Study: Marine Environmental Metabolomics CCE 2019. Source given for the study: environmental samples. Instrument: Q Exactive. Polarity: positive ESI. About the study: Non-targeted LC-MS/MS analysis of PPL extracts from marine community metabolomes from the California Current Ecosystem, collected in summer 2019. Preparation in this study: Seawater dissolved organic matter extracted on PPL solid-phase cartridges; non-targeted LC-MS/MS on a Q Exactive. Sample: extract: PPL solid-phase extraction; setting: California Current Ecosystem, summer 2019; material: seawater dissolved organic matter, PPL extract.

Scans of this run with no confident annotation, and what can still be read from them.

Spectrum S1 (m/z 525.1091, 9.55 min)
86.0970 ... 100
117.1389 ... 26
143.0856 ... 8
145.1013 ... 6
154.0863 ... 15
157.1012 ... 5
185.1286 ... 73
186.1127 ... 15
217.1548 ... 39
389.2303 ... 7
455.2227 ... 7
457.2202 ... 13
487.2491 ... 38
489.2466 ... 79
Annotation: By mass alone: 154.0863 C8H12NO2+, 143.0856 C11H11+, 117.1389 C6H17N2+, 86.0970 C5H12N+.

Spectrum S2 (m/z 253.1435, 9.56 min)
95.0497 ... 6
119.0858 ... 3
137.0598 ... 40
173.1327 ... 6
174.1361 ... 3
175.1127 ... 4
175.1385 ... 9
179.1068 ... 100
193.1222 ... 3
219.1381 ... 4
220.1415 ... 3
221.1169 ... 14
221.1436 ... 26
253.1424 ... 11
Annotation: C14H21O4+; most likely C14H20O4 as [M+H]+. No structure assigned.
Fragment ions: m/z 253.1424 C14H21O4+ precursor | m/z 221.1169 C13H17O3+ (loss of CH4O) | m/z 179.1068 C11H15O2+ (loss of C3H6O2) | m/z 173.1327 C13H17+ (loss of CH4O4) | m/z 137.0598 C8H9O2+ | m/z 95.0497 C6H7O+

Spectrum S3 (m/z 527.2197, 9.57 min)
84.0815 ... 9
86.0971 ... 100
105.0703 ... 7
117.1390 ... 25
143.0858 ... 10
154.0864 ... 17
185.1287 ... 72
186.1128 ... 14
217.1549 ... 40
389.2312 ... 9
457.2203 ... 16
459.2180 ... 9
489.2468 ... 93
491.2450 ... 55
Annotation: Losses from the precursor: HCl to 491.2450. By mass alone: 154.0864 C8H12NO2+, 143.0858 C11H11+, 117.1390 C6H17N2+, 105.0703 C8H9+, 86.0971 C5H12N+, 84.0815 C5H10N+.

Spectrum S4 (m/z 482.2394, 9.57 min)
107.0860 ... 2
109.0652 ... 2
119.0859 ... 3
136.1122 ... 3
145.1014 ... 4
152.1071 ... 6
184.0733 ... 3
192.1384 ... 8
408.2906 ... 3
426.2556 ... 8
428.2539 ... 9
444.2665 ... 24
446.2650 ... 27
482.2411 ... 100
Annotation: Ion formula probably C24H36NO9+. This scan alone may not settle the call.

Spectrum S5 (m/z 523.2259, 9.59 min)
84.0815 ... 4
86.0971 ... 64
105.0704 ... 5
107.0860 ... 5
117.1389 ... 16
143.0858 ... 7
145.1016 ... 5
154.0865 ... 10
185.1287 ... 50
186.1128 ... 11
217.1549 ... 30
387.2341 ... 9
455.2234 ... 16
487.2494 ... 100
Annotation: Losses from the precursor: HCl to 487.2494. By mass alone: 154.0865 C8H12NO2+, 143.0858 C11H11+, 117.1389 C6H17N2+, 86.0971 C5H12N+.

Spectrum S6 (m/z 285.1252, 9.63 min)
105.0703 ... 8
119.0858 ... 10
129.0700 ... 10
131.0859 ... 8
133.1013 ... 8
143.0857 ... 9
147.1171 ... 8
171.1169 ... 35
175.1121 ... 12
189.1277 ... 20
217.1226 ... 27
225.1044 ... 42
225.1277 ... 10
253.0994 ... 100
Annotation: Ion formula probably C15H22ClO3+.
Fragment ions: m/z 253.0994 C14H18ClO2+ (loss of CH4O) | m/z 225.1044 C13H18ClO+ (loss of C2H4O2) | m/z 217.1226 C14H17O2+ (loss of CH5ClO) | m/z 189.1277 C13H17O+ (loss of C2H5ClO2) | m/z 175.1121 C12H15O+ | m/z 171.1169 C13H15+ | m/z 147.1171 C11H15+ | m/z 143.0857 C11H11+ | m/z 133.1013 C10H13+ | m/z 131.0859 C10H11+ | m/z 129.0700 C10H9+ | m/z 119.0858 C9H11+ | m/z 105.0703 C8H9+

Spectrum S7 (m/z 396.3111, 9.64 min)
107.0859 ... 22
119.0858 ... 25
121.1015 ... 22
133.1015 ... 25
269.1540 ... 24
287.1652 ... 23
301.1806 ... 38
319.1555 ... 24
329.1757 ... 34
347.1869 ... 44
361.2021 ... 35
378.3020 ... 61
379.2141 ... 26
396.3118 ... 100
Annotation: The ion is C23H42NO4+.

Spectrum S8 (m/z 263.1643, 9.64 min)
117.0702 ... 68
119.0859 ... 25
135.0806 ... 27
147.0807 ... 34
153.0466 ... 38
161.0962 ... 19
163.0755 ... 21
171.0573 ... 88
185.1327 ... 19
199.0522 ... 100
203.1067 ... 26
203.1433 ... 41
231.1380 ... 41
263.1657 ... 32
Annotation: The ion is C16H23O3+.
Fragment ions: m/z 263.1657 C16H23O3+ precursor | m/z 231.1380 C15H19O2+ (loss of CH4O) | m/z 203.1433 C14H19O+ (loss of C2H4O2) | m/z 203.1067 C13H15O2+ (loss of C3H8O) | m/z 185.1327 C14H17+ (loss of C2H6O3) | m/z 163.0755 C10H11O2+ | m/z 161.0962 C11H13O+ | m/z 147.0807 C10H11O+ | m/z 135.0806 C9H11O+ | m/z 119.0859 C9H11+ | m/z 117.0702 C9H9+
Ranked candidates: CC1CCCC=CC2CC(O)CC2C(O)C=CC(=O)O1 as [M+H-H2O]+ 16% | Methyl pechueloate, C=C(C(=O)OC)C1CCC(C)C2CC(=O)C(C)=C2C1 as [M+H]+ 7% | C=C(C(=O)OC)C1CCC(C)C2CC(=O)C(C)=CC12 as [M+H]+ 5% | Acutifolane A, C=CC1=CC(=O)C2(C(=O)OC)C(C)CCC2(C)C1C as [M+H]+ 5% | other 67%

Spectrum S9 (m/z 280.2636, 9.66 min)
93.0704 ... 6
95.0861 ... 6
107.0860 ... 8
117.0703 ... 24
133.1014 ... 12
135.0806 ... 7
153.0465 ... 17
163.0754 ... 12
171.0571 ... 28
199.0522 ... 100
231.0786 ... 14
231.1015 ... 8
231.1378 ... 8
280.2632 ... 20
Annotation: The ion is C18H34NO+. This scan alone may not settle the call. Some main peaks are unassigned, so the spectrum may be mixed.

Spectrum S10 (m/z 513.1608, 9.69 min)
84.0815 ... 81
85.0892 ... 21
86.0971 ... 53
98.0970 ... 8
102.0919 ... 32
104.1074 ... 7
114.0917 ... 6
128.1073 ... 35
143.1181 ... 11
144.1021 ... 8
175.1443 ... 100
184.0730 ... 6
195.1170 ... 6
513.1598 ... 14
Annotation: By mass alone: 144.1021 C7H14NO2+, 143.1181 C7H15N2O+, 128.1073 C7H14NO+, 114.0917 C6H12NO+, 104.1074 C5H14NO+, 102.0919 C5H12NO+, 98.0970 C6H12N+, 86.0971 C5H12N+, 84.0815 C5H10N+.

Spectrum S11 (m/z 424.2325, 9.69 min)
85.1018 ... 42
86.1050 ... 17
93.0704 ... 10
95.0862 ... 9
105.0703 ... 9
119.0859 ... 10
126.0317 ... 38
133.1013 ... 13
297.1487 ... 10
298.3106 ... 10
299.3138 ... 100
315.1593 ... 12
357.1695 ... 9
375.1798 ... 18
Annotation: The ion is C22H34NO7+. This scan alone may not settle the call.

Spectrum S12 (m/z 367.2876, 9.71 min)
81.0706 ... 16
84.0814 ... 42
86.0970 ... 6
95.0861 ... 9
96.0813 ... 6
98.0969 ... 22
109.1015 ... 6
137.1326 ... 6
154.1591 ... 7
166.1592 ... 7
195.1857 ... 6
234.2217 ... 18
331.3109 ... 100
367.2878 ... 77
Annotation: Losses from the precursor: HCl to 331.3109. By mass alone: 166.1592 C11H20N+, 154.1591 C10H20N+, 137.1326 C10H17+, 109.1015 C8H13+, 98.0969 C6H12N+, 96.0813 C6H10N+, 95.0861 C7H11+, 86.0970 C5H12N+, 84.0814 C5H10N+, 81.0706 C6H9+.

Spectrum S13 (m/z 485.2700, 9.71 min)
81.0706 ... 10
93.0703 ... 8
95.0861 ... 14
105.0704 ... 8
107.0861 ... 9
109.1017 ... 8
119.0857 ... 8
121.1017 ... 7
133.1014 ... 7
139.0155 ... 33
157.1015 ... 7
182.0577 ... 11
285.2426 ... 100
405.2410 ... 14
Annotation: By mass alone: 157.1015 C12H13+, 133.1014 C10H13+, 121.1017 C9H13+, 119.0857 C9H11+, 109.1017 C8H13+, 107.0861 C8H11+, 105.0704 C8H9+, 95.0861 C7H11+, 93.0703 C7H9+, 81.0706 C6H9+.

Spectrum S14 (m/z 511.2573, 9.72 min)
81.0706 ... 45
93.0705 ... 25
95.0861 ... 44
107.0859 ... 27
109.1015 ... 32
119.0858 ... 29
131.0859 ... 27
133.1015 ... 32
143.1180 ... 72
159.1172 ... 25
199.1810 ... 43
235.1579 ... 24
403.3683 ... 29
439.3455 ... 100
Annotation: By mass alone: 159.1172 C12H15+, 143.1180 C7H15N2O+, 133.1015 C10H13+, 131.0859 C10H11+, 119.0858 C9H11+, 109.1015 C8H13+, 107.0859 C8H11+, 95.0861 C7H11+, 93.0705 C7H9+, 81.0706 C6H9+.

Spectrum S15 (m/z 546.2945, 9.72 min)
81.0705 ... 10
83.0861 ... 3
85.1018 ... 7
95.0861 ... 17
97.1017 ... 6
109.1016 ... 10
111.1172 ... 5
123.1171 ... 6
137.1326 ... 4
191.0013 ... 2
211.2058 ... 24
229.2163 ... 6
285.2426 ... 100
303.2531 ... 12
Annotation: A weak lead: SQMG 14:0, C23H44O11S, [M+NH4]+.
Fragment ions: m/z 303.2531 C17H35O4+ | m/z 285.2426 C17H33O3+ | m/z 229.2163 C14H29O2+ | m/z 211.2058 C14H27O+ | m/z 137.1326 C10H17+ | m/z 123.1171 C9H15+ | m/z 111.1172 C8H15+ | m/z 109.1016 C8H13+ | m/z 97.1017 C7H13+ | m/z 95.0861 C7H11+ | m/z 85.1018 C6H13+ | m/z 81.0705 C6H9+

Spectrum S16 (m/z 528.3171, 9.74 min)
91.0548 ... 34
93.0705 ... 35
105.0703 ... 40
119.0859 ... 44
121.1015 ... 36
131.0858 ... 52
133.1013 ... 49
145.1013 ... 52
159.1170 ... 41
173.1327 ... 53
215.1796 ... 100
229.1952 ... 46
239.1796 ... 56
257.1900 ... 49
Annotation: Ion formula probably C27H46NO9+.
Fragment ions: m/z 257.1900 C18H25O+ | m/z 239.1796 C18H23+ | m/z 229.1952 C17H25+ | m/z 215.1796 C16H23+ | m/z 173.1327 C13H17+ | m/z 159.1170 C12H15+ | m/z 133.1013 C10H13+ | m/z 131.0858 C10H11+ | m/z 121.1015 C9H13+ | m/z 119.0859 C9H11+ | m/z 105.0703 C8H9+ | m/z 93.0705 C7H9+ | m/z 91.0548 C7H7+

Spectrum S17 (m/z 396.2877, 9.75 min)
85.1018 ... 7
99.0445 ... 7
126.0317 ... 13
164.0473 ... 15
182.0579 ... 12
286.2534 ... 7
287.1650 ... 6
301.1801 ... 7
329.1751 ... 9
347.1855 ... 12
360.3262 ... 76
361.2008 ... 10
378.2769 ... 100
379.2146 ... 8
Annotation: Losses from the precursor: H2O to 378.2769. By mass alone: 99.0445 C5H7O2+, 85.1018 C6H13+.

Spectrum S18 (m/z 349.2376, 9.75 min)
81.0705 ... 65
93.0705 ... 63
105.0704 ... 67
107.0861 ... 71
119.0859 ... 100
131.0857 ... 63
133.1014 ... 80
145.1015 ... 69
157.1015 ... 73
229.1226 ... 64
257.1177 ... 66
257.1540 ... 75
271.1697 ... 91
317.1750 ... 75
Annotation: C21H33O4+; most likely C21H32O4 as [M+H]+. No structure assigned.
Fragment ions: m/z 271.1697 C18H23O2+ (loss of C3H10O2) | m/z 157.1015 C12H13+ | m/z 133.1014 C10H13+ | m/z 131.0857 C10H11+ | m/z 119.0859 C9H11+ | m/z 107.0861 C8H11+ | m/z 105.0704 C8H9+ | m/z 93.0705 C7H9+ | m/z 81.0705 C6H9+

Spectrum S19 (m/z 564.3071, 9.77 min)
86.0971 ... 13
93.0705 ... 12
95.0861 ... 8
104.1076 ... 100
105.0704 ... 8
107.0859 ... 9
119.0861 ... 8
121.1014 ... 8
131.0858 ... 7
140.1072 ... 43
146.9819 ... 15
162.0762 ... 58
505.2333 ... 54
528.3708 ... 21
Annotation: A weak lead: LPC 20:5, C28H48NO7P, [M+Na]+.
Fragment ions: m/z 505.2333 C25H39NaO7P+ (loss of C3H9N) | m/z 162.0762 C6H12NO4+ | m/z 146.9819 C2H5NaO4P+ | m/z 140.1072 C8H14NO+ | m/z 131.0858 C10H11+ | m/z 121.1014 C9H13+ | m/z 119.0861 C9H11+ | m/z 107.0859 C8H11+ | m/z 105.0704 C8H9+ | m/z 104.1076 C5H14NO+ | m/z 95.0861 C7H11+ | m/z 93.0705 C7H9+ | m/z 86.0971 C5H12N+

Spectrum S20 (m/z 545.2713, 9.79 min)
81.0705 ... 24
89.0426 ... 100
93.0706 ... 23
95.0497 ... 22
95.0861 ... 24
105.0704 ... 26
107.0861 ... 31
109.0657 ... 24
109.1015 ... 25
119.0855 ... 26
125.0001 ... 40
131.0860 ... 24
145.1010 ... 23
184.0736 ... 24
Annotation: By mass alone: 131.0860 C10H11+, 119.0855 C9H11+, 109.1015 C8H13+, 107.0861 C8H11+, 105.0704 C8H9+, 95.0861 C7H11+, 95.0497 C6H7O+, 93.0706 C7H9+, 81.0705 C6H9+.

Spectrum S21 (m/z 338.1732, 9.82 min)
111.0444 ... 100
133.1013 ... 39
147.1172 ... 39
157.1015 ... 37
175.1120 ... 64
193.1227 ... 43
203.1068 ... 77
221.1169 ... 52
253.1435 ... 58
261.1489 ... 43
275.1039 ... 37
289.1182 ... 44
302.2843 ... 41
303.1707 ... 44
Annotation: By mass alone: 157.1015 C12H13+, 147.1172 C11H15+, 133.1013 C10H13+, 111.0444 C6H7O2+. Tentative formulas, best first: C14H29NO6P+ (score 0.22, explains 75%).

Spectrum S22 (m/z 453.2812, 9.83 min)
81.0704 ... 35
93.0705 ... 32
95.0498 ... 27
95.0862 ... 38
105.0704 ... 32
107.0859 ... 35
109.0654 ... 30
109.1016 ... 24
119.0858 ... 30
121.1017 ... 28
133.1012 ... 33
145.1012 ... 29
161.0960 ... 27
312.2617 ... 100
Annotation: Ion formula probably C21H43NO7P+. Likely class: Glycerophospholipids. The selected precursor is its M+1 isotope peak.

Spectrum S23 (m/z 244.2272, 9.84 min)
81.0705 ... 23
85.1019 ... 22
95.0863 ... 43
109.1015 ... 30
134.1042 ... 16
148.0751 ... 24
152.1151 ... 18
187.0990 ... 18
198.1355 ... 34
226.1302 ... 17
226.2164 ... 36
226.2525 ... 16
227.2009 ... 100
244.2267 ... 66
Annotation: The ion is C14H30NO2+. This scan alone may not settle the call.
Fragment ions: m/z 244.2267 C14H30NO2+ precursor | m/z 227.2009 C14H27O2+ (loss of NH3) | m/z 226.2164 C14H28NO+ (loss of H2O) | m/z 109.1015 C8H13+ | m/z 95.0863 C7H11+ | m/z 85.1019 C6H13+ | m/z 81.0705 C6H9+

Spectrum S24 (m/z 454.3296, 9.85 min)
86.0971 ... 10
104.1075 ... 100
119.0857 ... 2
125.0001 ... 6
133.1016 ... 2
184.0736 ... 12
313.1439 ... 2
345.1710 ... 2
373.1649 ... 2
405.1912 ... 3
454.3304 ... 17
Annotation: Likely the lipid LPC O-14:0 (C22H48NO6P, [M+H]+).
Fragment ions: m/z 454.3304 C22H49NO6P+ precursor | m/z 184.0736 C5H15NO4P+ | m/z 125.0001 C2H6O4P+ | m/z 104.1075 C5H14NO+ | m/z 86.0971 C5H12N+

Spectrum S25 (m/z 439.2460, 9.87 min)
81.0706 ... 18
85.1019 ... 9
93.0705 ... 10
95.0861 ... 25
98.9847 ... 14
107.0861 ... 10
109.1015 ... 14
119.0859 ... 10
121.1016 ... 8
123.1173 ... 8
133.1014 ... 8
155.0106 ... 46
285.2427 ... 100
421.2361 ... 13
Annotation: Likely the lipid LPG 14:0 (C20H41O9P, [M+H-H2O]+).
Fragment ions: m/z 421.2361 C20H38O7P+ (loss of H2O) | m/z 285.2427 C17H33O3+ | m/z 155.0106 C3H8O5P+ | m/z 133.1014 C10H13+ | m/z 123.1173 C9H15+ | m/z 121.1016 C9H13+ | m/z 119.0859 C9H11+ | m/z 109.1015 C8H13+ | m/z 107.0861 C8H11+ | m/z 98.9847 H4O4P+ | m/z 95.0861 C7H11+ | m/z 93.0705 C7H9+ | m/z 85.1019 C6H13+ | m/z 81.0706 C6H9+

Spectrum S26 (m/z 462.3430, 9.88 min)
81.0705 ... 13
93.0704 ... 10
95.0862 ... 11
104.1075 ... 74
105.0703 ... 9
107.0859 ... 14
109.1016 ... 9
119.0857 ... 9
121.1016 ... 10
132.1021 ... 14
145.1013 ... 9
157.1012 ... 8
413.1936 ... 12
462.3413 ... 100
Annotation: Tentatively LDGCC 14:0, CCCCCCCCCCCCCC(=O)OCC(O)COC(OCC[N+](C)(C)C)C(=O)[O-] or a related isomer (C24H47NO7, [M+H]+).
Fragment ions: m/z 462.3413 C24H48NO7+ precursor | m/z 157.1012 C12H13+ | m/z 132.1021 C6H14NO2+ | m/z 121.1016 C9H13+ | m/z 119.0857 C9H11+ | m/z 109.1016 C8H13+ | m/z 107.0859 C8H11+ | m/z 105.0703 C8H9+ | m/z 104.1075 C5H14NO+ | m/z 95.0862 C7H11+ | m/z 93.0704 C7H9+ | m/z 81.0705 C6H9+
Ranked candidates for C24H47NO7 [M+H]+: LDGCC 14:0, CCCCCCCCCCCCCC(=O)OCC(O)COC(OCC[N+](C)(C)C)C(=O)[O-] 41% | other 59%

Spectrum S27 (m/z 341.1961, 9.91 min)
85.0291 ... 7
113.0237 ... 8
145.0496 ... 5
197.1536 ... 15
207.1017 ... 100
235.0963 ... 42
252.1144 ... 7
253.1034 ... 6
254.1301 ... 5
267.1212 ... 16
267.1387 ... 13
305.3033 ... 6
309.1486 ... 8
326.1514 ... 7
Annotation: C18H29O6+; most likely C18H28O6 as [M+H]+. No structure assigned.
Fragment ions: m/z 207.1017 C12H15O3+ | m/z 197.1536 C12H21O2+ | m/z 145.0496 C6H9O4+ | m/z 113.0237 C5H5O3+ | m/z 85.0291 C4H5O2+

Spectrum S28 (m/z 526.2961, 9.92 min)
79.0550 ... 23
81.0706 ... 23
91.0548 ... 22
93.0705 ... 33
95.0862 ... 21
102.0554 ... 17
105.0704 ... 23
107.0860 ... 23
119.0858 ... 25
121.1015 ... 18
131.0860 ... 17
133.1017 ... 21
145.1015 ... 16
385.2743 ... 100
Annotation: By mass alone: 133.1017 C10H13+, 131.0860 C10H11+, 121.1015 C9H13+, 119.0858 C9H11+, 107.0860 C8H11+, 105.0704 C8H9+, 102.0554 C4H8NO2+, 95.0862 C7H11+, 93.0705 C7H9+, 91.0548 C7H7+, 81.0706 C6H9+, 79.0550 C6H7+. Tentative formulas, best first: C34H40NO4+ (score 0.43, explains 100%).

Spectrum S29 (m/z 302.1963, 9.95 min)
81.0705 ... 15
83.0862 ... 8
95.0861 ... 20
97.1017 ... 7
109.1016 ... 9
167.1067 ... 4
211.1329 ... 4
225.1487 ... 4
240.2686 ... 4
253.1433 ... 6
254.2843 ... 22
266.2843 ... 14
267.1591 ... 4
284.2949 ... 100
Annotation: C15H28NO5+; most likely C15H24O5 as [M+NH4]+. No structure assigned. Some main peaks are unassigned, so the spectrum may be mixed.
